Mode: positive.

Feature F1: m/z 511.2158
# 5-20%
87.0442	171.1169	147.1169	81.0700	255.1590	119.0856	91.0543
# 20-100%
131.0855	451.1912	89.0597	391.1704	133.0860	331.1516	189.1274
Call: Losses from the precursor: C6H12O6 to 331.1516. By mass alone: 171.1169 C13H15+, 147.1169 C11H15+, 131.0855 C10H11+, 119.0856 C9H11+, 91.0543 C7H7+, 89.0597 C4H9O2+, 87.0442 C4H7O2+, 81.0700 C6H9+. Commonly read as 89.0597 (polyethylene glycol unit), though other structures fit. Retention 277 s.

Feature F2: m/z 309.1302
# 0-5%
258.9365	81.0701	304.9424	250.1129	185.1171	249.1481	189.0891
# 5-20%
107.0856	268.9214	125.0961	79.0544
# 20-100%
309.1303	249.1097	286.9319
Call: Ion C14H22NaO6+, likely [M+Na]+ of C14H22O6; structure open. (p = 0.77). Retention 278 s.
Peaks:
  79.0544: C6H7+
  81.0701: C6H9+
  107.0856: C8H11+
  125.0961: C8H13O+
  185.1171: C10H17O3+
  189.0891: C10H14NaO2+
  249.1097: C12H18NaO4+ (C2H4O2 lost)
  309.1303: precursor

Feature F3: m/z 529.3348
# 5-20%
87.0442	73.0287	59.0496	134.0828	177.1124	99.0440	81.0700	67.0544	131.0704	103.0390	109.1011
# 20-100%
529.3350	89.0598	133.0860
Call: By mass alone: 131.0704 C6H11O3+, 109.1011 C8H13+, 103.0390 C4H7O3+, 89.0598 C4H9O2+, 87.0442 C4H7O2+, 81.0700 C6H9+, 73.0287 C3H5O2+, 67.0544 C5H7+, 59.0496 C3H7O+. Commonly read as 89.0598 (polyethylene glycol unit), though other structures fit. Formula candidates: C28H49O9+, score 0.28; C26H50NaO9+, score 0.12. Retention 278 s.

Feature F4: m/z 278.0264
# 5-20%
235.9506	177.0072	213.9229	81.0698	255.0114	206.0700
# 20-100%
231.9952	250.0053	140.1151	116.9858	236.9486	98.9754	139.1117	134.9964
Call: No confident match or formula. Retention 279 s.

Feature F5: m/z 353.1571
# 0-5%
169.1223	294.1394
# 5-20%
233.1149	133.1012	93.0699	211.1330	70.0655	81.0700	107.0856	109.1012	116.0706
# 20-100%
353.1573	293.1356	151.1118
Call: Losses from the precursor: C2H4O2 to 293.1356. By mass alone: 151.1118 C10H15O+, 116.0706 C5H10NO2+, 109.1012 C8H13+, 107.0856 C8H11+, 93.0699 C7H9+, 81.0700 C6H9+, 70.0655 C4H8N+. Retention 279 s.

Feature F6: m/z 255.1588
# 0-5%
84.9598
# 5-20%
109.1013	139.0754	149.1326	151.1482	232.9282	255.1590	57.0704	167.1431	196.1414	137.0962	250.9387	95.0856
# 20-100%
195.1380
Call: Ion C14H23O4+, likely [M+H]+ of C14H22O4; structure open. (p = 0.90). Retention 281 s.
Peaks:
  57.0704: C4H9+
  95.0856: C7H11+
  109.1013: C8H13+
  137.0962: C9H13O+
  139.0754: C8H11O2+
  149.1326: C11H17+
  151.1482: C11H19+
  167.1431: C11H19O+ (C3H4O3 lost)
  195.1380: C12H19O2+ (C2H4O2 lost)
  255.1590: precursor

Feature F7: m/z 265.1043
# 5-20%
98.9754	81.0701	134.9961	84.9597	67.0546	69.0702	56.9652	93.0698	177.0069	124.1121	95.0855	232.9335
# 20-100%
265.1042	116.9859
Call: Ion C12H18NaO5+, likely [M+Na]+ of C12H18O5; structure open. Retention 281 s.

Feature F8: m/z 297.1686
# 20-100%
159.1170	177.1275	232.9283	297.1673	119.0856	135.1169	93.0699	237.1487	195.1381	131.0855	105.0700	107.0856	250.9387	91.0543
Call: Losses from the precursor: C2H4O2 to 237.1487, C6H10O5 to 135.1169. By mass alone: 159.1170 C12H15+, 135.1169 C10H15+, 131.0855 C10H11+, 119.0856 C9H11+, 107.0856 C8H11+, 105.0700 C8H9+, 93.0699 C7H9+, 91.0543 C7H7+. Commonly read as 91.0543 (benzyl or tropylium), though other structures fit. Retention 282 s.

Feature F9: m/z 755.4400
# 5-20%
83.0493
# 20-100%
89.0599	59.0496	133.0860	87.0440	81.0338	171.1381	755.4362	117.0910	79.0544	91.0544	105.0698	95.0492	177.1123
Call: Ion C34H68NaO16+, likely [M+Na]+ of C34H68O16; structure open. This ion alone may not settle the call. (p = 0.73). Retention 282 s.
Peaks:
  59.0496: C3H7O+
  79.0544: C6H7+
  81.0338: C5H5O+
  83.0493: C5H7O+
  87.0440: C4H7O2+
  89.0599: C4H9O2+
  91.0544: C7H7+
  95.0492: C6H7O+
  105.0698: C8H9+
  117.0910: C6H13O2+
  171.1381: C10H19O2+
  177.1123: C8H17O4+
  755.4362: precursor

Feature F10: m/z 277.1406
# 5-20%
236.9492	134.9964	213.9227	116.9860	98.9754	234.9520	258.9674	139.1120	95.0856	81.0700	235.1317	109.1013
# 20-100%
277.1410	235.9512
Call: Composition C14H22NaO4+; not identified further. This scan alone may not settle the call. Retention 283 s.

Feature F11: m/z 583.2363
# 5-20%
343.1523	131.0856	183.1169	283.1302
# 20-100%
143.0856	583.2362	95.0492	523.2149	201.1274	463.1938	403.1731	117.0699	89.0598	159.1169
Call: Ion formula probably C26H40NaO13+. (p = 0.74). Retention 283 s.
Peaks:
  89.0598: C4H9O2+
  95.0492: C6H7O+
  117.0699: C9H9+
  131.0856: C10H11+
  143.0856: C11H11+
  159.1169: C12H15+
  183.1169: C14H15+
  201.1274: C14H17O+
  283.1302: C16H20NaO3+
  343.1523: C18H24NaO5+
  403.1731: C20H28NaO7+
  523.2149: C24H36NaO11+ (C2H4O2 lost)
  583.2362: precursor

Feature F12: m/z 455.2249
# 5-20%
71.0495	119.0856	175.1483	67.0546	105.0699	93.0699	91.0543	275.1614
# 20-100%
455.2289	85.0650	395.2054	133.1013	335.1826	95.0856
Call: Losses from the precursor: C2H4O2 to 395.2054, C6H12O6 to 275.1614. By mass alone: 119.0856 C9H11+, 105.0699 C8H9+, 95.0856 C7H11+, 93.0699 C7H9+, 91.0543 C7H7+, 85.0650 C5H9O+, 71.0495 C4H7O+, 67.0546 C5H7+. Commonly read as 91.0543 (benzyl or tropylium), though other structures fit. Formula candidates: C21H36NaO9+, score 0.25. Retention 285 s.

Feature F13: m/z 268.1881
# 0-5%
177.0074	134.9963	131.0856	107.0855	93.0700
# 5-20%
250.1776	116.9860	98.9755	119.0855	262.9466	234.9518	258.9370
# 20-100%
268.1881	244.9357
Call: Composition C13H27NNaO3+; not identified further. This ion alone may not settle the call. Retention 285 s.

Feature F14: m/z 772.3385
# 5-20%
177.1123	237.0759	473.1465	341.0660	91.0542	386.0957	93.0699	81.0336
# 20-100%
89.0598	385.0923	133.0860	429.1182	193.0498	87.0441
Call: Ion formula probably C36H54NO17+. (p = 0.59). Retention 286 s.
Peaks:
  81.0336: C5H5O+
  87.0441: C4H7O2+
  89.0598: C4H9O2+
  91.0542: C7H7+
  93.0699: C7H9+
  177.1123: C8H17O4+
  193.0498: C10H9O4+
  237.0759: C12H13O5+
  341.0660: C18H13O7+
  385.0923: C20H17O8+
Chance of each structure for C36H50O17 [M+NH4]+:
  10% O=C(OCCOCCOCCOCCO)c1ccc(C(=O)OCCOCCOC(=O)c2ccc(C(=O)OCCOCCOCCOCCO)cc2)cc1 (in silico)
  90% something else

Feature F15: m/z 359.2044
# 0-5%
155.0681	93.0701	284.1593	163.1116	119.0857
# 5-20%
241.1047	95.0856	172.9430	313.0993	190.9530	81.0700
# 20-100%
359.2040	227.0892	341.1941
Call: Losses from the precursor: H2O to 341.1941. By mass alone: 119.0857 C9H11+, 95.0856 C7H11+, 93.0701 C7H9+, 81.0700 C6H9+. Formula candidates: C16H32NaO7+, score 0.15; C22H31O2S+, score 0.10. Retention 286 s.

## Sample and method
Source: Homo sapiens
Acquired on: Q Exactive
Study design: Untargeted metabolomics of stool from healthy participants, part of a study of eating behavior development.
Material: stool
Method: C18 RP-UHPLC, Q Exactive, positive mode
Extract: ethanol-water (9:1)
Clinical group: healthy
Project: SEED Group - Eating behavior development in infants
Tags: Metabolomics
